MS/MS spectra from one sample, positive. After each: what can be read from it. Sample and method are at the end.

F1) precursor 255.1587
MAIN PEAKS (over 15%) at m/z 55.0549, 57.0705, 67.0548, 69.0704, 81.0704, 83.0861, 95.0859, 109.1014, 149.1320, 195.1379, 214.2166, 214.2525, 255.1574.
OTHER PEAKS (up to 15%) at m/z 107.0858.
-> Ion formula probably C14H23O4+. Confidence 0.90. Observed at 5.5 min.
Annotated peaks: m/z 255.1574 C14H23O4+ precursor; m/z 195.1379 C12H19O2+ (loss of C2H4O2); m/z 149.1320 C11H17+ (loss of C3H6O4); m/z 109.1014 C8H13+ (loss of C6H10O4); m/z 107.0858 C8H11+ (loss of C6H12O4); m/z 95.0859 C7H11+ (loss of C7H12O4); m/z 83.0861 C6H11+ (loss of C8H12O4); m/z 81.0704 C6H9+ (loss of C8H14O4); m/z 69.0704 C5H9+ (loss of C9H14O4); m/z 67.0548 C5H7+ (loss of C9H16O4); m/z 57.0705 C4H9+ (loss of C10H14O4); m/z 55.0549 C4H7+

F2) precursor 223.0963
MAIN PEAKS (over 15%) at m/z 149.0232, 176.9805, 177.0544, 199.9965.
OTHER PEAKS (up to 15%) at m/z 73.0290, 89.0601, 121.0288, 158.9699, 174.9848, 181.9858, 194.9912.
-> Diethyl phthalate, CCOC(=O)c1ccccc1C(=O)OCC; C12H14O4, [M+H]+. No standard was run. Much of the strong signal is not assigned to this ion. Observed at 5.6 min.

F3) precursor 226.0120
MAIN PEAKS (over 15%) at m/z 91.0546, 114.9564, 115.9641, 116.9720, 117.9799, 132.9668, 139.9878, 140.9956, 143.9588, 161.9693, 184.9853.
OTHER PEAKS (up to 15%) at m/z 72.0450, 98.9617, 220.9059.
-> Likely inorganic or metal-containing ion. A better scan would help confirm this. Confidence 0.78. Observed at 5.6 min.

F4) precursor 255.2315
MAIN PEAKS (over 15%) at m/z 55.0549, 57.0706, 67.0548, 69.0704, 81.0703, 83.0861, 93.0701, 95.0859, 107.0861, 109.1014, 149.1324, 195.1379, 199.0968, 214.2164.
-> Composition C16H31O2+; not identified further. Class: Fatty Acyls. Confidence 1.00. Observed at 5.6 min.
Annotated peaks: m/z 109.1014 C8H13+ (loss of C8H18O2); m/z 107.0861 C8H11+ (loss of C8H20O2); m/z 95.0859 C7H11+ (loss of C9H20O2); m/z 93.0701 C7H9+ (loss of C9H22O2); m/z 83.0861 C6H11+ (loss of C10H20O2); m/z 81.0703 C6H9+ (loss of C10H22O2); m/z 69.0704 C5H9+ (loss of C11H22O2); m/z 67.0548 C5H7+ (loss of C11H24O2); m/z 57.0706 C4H9+ (loss of C12H22O2); m/z 55.0549 C4H7+

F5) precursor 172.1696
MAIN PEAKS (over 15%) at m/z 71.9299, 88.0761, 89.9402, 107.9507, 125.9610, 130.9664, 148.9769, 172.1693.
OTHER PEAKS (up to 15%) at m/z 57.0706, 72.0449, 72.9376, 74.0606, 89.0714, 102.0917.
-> Ion formula probably C10H22NO+. Much of the strong signal is not assigned to this ion. Observed at 5.6 min.

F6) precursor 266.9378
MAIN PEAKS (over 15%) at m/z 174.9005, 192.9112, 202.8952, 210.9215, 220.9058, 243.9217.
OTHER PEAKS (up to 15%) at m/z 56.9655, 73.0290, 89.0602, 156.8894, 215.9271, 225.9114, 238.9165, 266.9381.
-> Likely inorganic or metal-containing ion. Confidence 0.80. Observed at 5.6 min.

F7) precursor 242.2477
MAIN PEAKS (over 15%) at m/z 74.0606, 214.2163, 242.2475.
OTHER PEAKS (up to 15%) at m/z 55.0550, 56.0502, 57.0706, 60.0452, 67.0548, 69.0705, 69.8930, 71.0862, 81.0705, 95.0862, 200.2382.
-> C15H32NO+; most likely C15H31NO as [M+H]+. No structure assigned. Confidence 0.88. Observed at 5.6 min.
Annotated peaks: m/z 242.2475 C15H32NO+ precursor; m/z 214.2163 C13H28NO+ (loss of C2H4); m/z 200.2382 C13H30N+ (loss of C2H2O); m/z 95.0862 C7H11+ (loss of C8H21NO); m/z 81.0705 C6H9+ (loss of C9H23NO); m/z 74.0606 C3H8NO+ (loss of C12H24); m/z 71.0862 C5H11+ (loss of C10H21NO); m/z 69.0705 C5H9+ (loss of C10H23NO); m/z 67.0548 C5H7+ (loss of C10H25NO); m/z 60.0452 C2H6NO+ (loss of C13H26); m/z 57.0706 C4H9+ (loss of C11H23NO); m/z 56.0502 C3H6N+ (loss of C12H26O); m/z 55.0550 C4H7+ (loss of C11H25NO)

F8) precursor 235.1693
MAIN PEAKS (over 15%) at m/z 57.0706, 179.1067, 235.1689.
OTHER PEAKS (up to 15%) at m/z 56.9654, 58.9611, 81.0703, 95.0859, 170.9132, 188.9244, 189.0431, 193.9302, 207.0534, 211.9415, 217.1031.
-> C15H23O2+; most likely C15H22O2 as [M+H]+. No structure assigned. Confidence 0.81. Observed at 5.6 min.
Annotated peaks: m/z 235.1689 C15H23O2+ precursor; m/z 179.1067 C11H15O2+ (loss of C4H8); m/z 95.0859 C7H11+ (loss of C8H12O2); m/z 81.0703 C6H9+ (loss of C9H14O2); m/z 57.0706 C4H9+ (loss of C11H14O2)
Chance of each structure for C15H22O2 [M+H]+: 3,5-Ditert-butyl-4-hydroxybenzaldehyde, CC(C)(C)c1cc(C=O)cc(C(C)(C)C)c1O 21%; 3,5-Di-tert-butylsalicylaldehyde, CC(C)(C)c1cc(C=O)c(O)c(C(C)(C)C)c1 13%; 3,5-Di-tert-butylbenzoic acid, CC(C)(C)c1cc(C(=O)O)cc(C(C)(C)C)c1 6%; not listed 60%

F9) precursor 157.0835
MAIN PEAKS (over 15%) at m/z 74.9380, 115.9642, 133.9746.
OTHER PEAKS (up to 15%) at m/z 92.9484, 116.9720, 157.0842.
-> Composition C6H14NaO3+; not identified further. Another ion of the same compound would help confirm this. Much of the strong signal is not assigned to this ion. Observed at 5.7 min.

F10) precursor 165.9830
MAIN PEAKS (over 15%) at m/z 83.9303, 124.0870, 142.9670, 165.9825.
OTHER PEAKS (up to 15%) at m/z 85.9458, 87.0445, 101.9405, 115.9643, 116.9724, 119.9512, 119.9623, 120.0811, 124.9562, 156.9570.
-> Probably not a sample metabolite as such: iron adduct ion, FeC5H6N2O+. Confidence 0.91. Observed at 5.7 min.

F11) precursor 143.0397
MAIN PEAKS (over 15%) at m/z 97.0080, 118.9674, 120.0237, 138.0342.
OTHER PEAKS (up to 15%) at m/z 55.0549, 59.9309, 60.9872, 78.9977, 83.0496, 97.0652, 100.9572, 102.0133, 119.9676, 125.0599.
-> Low-mass fragments fit 97.0652 C6H9O+, 83.0496 C5H7O+, 55.0549 C4H7+. Observed at 5.8 min.

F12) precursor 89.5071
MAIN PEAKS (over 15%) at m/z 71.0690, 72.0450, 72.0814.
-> No confident match or formula. Observed at 5.8 min.

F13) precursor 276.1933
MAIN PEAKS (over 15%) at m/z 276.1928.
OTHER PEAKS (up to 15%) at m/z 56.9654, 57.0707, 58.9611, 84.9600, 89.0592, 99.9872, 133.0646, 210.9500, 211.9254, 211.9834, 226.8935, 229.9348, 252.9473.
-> Composition C15H27NNaO2+; not identified further. Another ion of the same compound would help confirm this. Observed at 5.9 min.

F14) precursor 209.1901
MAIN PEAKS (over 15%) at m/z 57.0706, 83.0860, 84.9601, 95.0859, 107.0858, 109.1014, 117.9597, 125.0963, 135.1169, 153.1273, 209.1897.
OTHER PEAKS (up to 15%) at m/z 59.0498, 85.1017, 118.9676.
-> Composition C14H25O+; not identified further. Confidence 1.00. Observed at 5.9 min.
Annotated peaks: m/z 209.1897 C14H25O+ precursor; m/z 153.1273 C10H17O+ (loss of C4H8); m/z 135.1169 C10H15+ (loss of C4H10O); m/z 125.0963 C8H13O+ (loss of C6H12); m/z 109.1014 C8H13+ (loss of C6H12O); m/z 107.0858 C8H11+ (loss of C6H14O); m/z 95.0859 C7H11+ (loss of C7H14O); m/z 85.1017 C6H13+ (loss of C8H12O); m/z 83.0860 C6H11+ (loss of C8H14O); m/z 59.0498 C3H7O+ (loss of C11H18); m/z 57.0706 C4H9+ (loss of C10H16O)
Chance of each structure for C14H26O2 [M+H-H2O]+: 2,4,7,9-Tetramethyl-5-decyne-4,7-diol, CC(C)CC(C)(O)C#CC(C)(O)CC(C)C 30%; not listed 70%

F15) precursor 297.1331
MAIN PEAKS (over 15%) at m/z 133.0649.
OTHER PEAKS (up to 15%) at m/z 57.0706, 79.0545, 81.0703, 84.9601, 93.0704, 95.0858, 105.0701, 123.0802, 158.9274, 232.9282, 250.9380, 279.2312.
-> C15H21O6+; most likely C15H20O6 as [M+H]+. No structure assigned. Confidence 0.82. Observed at 6.0 min.
Annotated peaks: m/z 133.0649 C9H9O+ (loss of C6H12O5); m/z 123.0802 C8H11O+ (loss of C7H10O5); m/z 105.0701 C8H9+ (loss of C7H12O6); m/z 95.0858 C7H11+; m/z 93.0704 C7H9+; m/z 81.0703 C6H9+; m/z 79.0545 C6H7+; m/z 57.0706 C4H9+

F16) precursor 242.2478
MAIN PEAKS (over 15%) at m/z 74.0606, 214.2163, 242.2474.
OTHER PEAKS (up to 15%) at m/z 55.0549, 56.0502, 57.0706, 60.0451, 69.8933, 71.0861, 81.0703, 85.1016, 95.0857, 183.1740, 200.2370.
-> C15H32NO+; most likely C15H31NO as [M+H]+. No structure assigned. Confidence 0.89. Observed at 6.0 min.
Annotated peaks: m/z 242.2474 C15H32NO+ precursor; m/z 214.2163 C13H28NO+ (loss of C2H4); m/z 200.2370 C13H30N+ (loss of C2H2O); m/z 183.1740 C12H23O+ (loss of C3H9N); m/z 95.0857 C7H11+ (loss of C8H21NO); m/z 85.1016 C6H13+ (loss of C9H19NO); m/z 81.0703 C6H9+ (loss of C9H23NO); m/z 74.0606 C3H8NO+ (loss of C12H24); m/z 71.0861 C5H11+ (loss of C10H21NO); m/z 60.0451 C2H6NO+ (loss of C13H26); m/z 57.0706 C4H9+ (loss of C11H23NO); m/z 56.0502 C3H6N+ (loss of C12H26O); m/z 55.0549 C4H7+ (loss of C11H25NO)

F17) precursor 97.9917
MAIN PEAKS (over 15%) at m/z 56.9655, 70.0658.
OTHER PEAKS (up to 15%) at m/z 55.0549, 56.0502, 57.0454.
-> Likely inorganic or metal-containing ion. A better scan would help confirm this. Confidence 0.78. Observed at 6.0 min.

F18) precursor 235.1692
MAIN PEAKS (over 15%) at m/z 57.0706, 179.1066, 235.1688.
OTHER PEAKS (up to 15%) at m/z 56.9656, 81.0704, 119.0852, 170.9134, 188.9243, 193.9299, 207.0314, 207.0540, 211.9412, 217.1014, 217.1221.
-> C15H23O2+; most likely C15H22O2 as [M+H]+. No structure assigned. Confidence 0.81. Observed at 6.0 min.
Annotated peaks: m/z 235.1688 C15H23O2+ precursor; m/z 179.1066 C11H15O2+ (loss of C4H8); m/z 119.0852 C9H11+ (loss of C6H12O2); m/z 81.0704 C6H9+ (loss of C9H14O2); m/z 57.0706 C4H9+ (loss of C11H14O2)
Chance of each structure for C15H22O2 [M+H]+: 3,5-Ditert-butyl-4-hydroxybenzaldehyde, CC(C)(C)c1cc(C=O)cc(C(C)(C)C)c1O 20%; 3,5-Di-tert-butylsalicylaldehyde, CC(C)(C)c1cc(C=O)c(O)c(C(C)(C)C)c1 13%; 3,5-Di-tert-butylbenzoic acid, CC(C)(C)c1cc(C(=O)O)cc(C(C)(C)C)c1 6%; not listed 61%

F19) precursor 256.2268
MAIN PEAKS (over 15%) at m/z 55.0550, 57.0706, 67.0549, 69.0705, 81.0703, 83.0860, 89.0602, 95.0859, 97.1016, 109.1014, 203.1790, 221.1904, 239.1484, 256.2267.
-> C15H30NO2+; most likely C15H26O2 as [M+NH4]+. No structure assigned. Confidence 0.85. Observed at 6.1 min.
Annotated peaks: m/z 256.2267 C15H30NO2+ precursor; m/z 221.1904 C15H25O+ (loss of H2O + NH3); m/z 203.1790 C15H23+ (loss of 2 H2O + NH3); m/z 109.1014 C8H13+ (loss of C7H17NO2); m/z 97.1016 C7H13+ (loss of C8H17NO2); m/z 95.0859 C7H11+ (loss of C8H19NO2); m/z 83.0860 C6H11+ (loss of C9H19NO2); m/z 81.0703 C6H9+ (loss of C9H21NO2); m/z 69.0705 C5H9+ (loss of C10H21NO2); m/z 67.0549 C5H7+ (loss of C10H23NO2); m/z 57.0706 C4H9+ (loss of C11H21NO2); m/z 55.0550 C4H7+

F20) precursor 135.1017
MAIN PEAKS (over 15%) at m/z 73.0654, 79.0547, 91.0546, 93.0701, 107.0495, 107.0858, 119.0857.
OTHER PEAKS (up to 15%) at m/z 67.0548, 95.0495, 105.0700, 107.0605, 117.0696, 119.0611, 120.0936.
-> [M+H]+ of C6H14O3, probably 2-(2-Ethoxyethoxy)ethanol, CCOCCOCCO. Observed at 6.1 min.

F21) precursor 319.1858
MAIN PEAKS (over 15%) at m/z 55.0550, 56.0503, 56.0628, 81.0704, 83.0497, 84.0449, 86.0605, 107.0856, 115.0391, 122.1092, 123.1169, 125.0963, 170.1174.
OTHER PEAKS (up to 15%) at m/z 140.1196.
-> C14H27N2O6+; most likely C14H23NO6 as [M+NH4]+. No structure assigned. Another ion of the same compound would help confirm this. Confidence 0.90. Observed at 6.2 min.
Annotated peaks: m/z 170.1174 C9H16NO2+ (loss of C5H11NO4); m/z 125.0963 C8H13O+ (loss of C6H14N2O5); m/z 123.1169 C9H15+ (loss of C5H12N2O6); m/z 115.0391 C5H7O3+; m/z 107.0856 C8H11+; m/z 86.0605 C4H8NO+; m/z 84.0449 C4H6NO+; m/z 83.0497 C5H7O+; m/z 81.0704 C6H9+; m/z 56.0503 C3H6N+; m/z 55.0550 C4H7+

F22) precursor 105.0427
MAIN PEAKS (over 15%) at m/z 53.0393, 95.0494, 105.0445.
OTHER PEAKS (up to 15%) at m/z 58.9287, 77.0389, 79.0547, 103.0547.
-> Low-mass fragments fit 53.0393 C4H5+. Observed at 6.2 min.

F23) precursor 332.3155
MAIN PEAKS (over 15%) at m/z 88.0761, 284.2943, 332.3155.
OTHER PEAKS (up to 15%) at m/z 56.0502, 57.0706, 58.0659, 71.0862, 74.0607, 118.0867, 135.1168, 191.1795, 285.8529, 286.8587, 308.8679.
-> Ion formula probably C19H42NO3+. Confidence 0.83. Observed at 6.2 min.
Annotated peaks: m/z 332.3155 C19H42NO3+ precursor; m/z 284.2943 C18H38NO+ (loss of CH4O2); m/z 135.1168 C10H15+ (loss of C9H27NO3); m/z 118.0867 C5H12NO2+; m/z 88.0761 C4H10NO+; m/z 74.0607 C3H8NO+; m/z 71.0862 C5H11+; m/z 58.0659 C3H8N+; m/z 57.0706 C4H9+; m/z 56.0502 C3H6N+

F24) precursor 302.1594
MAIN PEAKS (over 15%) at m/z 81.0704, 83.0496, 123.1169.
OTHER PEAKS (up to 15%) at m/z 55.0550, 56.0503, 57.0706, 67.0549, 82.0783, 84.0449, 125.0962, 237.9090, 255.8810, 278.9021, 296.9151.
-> Ion formula probably C14H24NO6+. Confidence 0.57. Observed at 6.2 min.
Annotated peaks: m/z 125.0962 C8H13O+ (loss of C6H11NO5); m/z 123.1169 C9H15+ (loss of C5H9NO6); m/z 84.0449 C4H6NO+; m/z 83.0496 C5H7O+; m/z 81.0704 C6H9+; m/z 67.0549 C5H7+; m/z 57.0706 C4H9+; m/z 56.0503 C3H6N+; m/z 55.0550 C4H7+

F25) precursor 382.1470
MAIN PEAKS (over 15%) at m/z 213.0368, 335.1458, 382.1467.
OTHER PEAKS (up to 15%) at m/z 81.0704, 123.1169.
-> Ion formula probably C16H25NNaO8+. Confidence 0.64. Observed at 6.2 min.
Annotated peaks: m/z 382.1467 C16H25NNaO8+ precursor; m/z 213.0368 C7H10NaO6+ (loss of C9H15NO2); m/z 123.1169 C9H15+; m/z 81.0704 C6H9+

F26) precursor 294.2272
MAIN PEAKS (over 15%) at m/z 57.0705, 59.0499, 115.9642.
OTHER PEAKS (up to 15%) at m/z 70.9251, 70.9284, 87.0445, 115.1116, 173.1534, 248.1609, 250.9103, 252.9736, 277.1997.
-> Ion formula probably C14H32NO5+. Confidence 0.60. Observed at 6.2 min.
Annotated peaks: m/z 173.1534 C10H21O2+ (loss of C4H11NO3); m/z 115.1116 C7H15O+ (loss of C7H17NO4); m/z 87.0445 C4H7O2+; m/z 59.0499 C3H7O+; m/z 57.0705 C4H9+

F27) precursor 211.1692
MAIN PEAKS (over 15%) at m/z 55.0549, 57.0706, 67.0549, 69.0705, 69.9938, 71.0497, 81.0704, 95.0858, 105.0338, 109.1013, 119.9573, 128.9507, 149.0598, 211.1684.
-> Composition C13H23O2+; not identified further. Confidence 0.99. Observed at 6.2 min.
Annotated peaks: m/z 211.1684 C13H23O2+ precursor; m/z 109.1013 C8H13+ (loss of C5H10O2); m/z 95.0858 C7H11+ (loss of C6H12O2); m/z 81.0704 C6H9+ (loss of C7H14O2); m/z 71.0497 C4H7O+ (loss of C9H16O); m/z 69.0705 C5H9+ (loss of C8H14O2); m/z 67.0549 C5H7+ (loss of C8H16O2); m/z 57.0706 C4H9+ (loss of C9H14O2); m/z 55.0549 C4H7+ (loss of C9H16O2)

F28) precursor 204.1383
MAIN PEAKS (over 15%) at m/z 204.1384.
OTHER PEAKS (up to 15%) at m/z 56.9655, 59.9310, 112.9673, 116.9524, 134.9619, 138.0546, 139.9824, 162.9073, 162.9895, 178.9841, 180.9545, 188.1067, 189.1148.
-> Ion formula probably C13H18NO+. Observed at 6.2 min.

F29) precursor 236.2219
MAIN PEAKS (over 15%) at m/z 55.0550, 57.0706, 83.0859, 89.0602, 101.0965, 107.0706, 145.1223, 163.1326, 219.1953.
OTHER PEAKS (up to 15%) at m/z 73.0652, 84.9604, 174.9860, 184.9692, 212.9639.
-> [M+NH4]+ of C12H26O3, probably 1-[2-(2-butoxyethoxy)ethoxy]butane, CCCCOCCOCCOCCCC. Confidence 0.75. Observed at 6.2 min.
Annotated peaks: m/z 219.1953 C12H27O3+ (loss of NH3); m/z 163.1326 C8H19O3+ (*OCCOCCOCCCC); m/z 107.0706 C4H11O3+ (loss of C8H19N); m/z 101.0965 C6H13O+ (*CCOCCCC); m/z 83.0859 C6H11+ (loss of C6H19NO3); m/z 57.0706 C4H9+ (*CCCC); m/z 55.0550 C4H7+ (loss of C8H23NO3)
Chance of each structure for C12H26O3 [M+NH4]+: 1-[2-(2-butoxyethoxy)ethoxy]butane, CCCCOCCOCCOCCCC 75%; not listed 25%

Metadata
Instrument: Q Exactive
Method: polar C18, positive mode, Q Exactive
Run type: blank
Title: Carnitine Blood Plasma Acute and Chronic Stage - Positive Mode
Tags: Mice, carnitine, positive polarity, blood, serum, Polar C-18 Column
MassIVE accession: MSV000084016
